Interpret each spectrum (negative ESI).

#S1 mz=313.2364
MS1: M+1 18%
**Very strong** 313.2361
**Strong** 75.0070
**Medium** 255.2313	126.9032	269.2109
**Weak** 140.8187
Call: Ion formula probably C18H33O4-. A better scan would help confirm this. Elutes at 18.0 min. Energy setting: 25.

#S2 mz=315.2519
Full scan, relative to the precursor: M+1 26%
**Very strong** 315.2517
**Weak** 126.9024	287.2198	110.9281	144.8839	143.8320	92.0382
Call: Neutral losses: C2H4 to 287.2198. Ion formula probably C18H35O4-. Elutes at 18.0 min. Energy setting: 25.

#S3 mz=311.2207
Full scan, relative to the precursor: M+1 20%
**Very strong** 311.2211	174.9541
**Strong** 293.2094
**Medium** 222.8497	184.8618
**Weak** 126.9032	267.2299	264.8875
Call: Neutral losses: H2O to 293.2094. Main product ions: 293.2094 C18H29O3-, 267.2299 C17H31O2-. Ion formula probably C18H31O4-. Elutes at 18.0 min. Energy setting: 25.

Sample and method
Organism: Mus musculus
Instrument: Thermo Q Exactive Plus Orbitrap
Sample: method: negative mode, reversed phase C18; material: liver; treatment: normal diet; time: 16 weeks; genotype: wild type; chromatography: Reversed phase; ACQUITY UPLC CSH C18 (100 x 2.1mm,1.7um)
Dataset: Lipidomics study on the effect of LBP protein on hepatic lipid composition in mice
